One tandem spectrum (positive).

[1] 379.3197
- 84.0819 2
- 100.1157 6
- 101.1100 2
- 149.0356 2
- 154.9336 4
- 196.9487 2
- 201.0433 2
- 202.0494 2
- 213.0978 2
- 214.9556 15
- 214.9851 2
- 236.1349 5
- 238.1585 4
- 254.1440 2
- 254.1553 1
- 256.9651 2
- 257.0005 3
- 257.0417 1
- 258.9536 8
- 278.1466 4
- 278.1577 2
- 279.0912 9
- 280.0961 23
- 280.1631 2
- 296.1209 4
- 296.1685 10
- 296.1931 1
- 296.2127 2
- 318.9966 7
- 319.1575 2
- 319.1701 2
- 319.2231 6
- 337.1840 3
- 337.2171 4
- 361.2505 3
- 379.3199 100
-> The ion is C22H44NaO3+. This ion alone may not settle the call. Elutes at 4.8 min.

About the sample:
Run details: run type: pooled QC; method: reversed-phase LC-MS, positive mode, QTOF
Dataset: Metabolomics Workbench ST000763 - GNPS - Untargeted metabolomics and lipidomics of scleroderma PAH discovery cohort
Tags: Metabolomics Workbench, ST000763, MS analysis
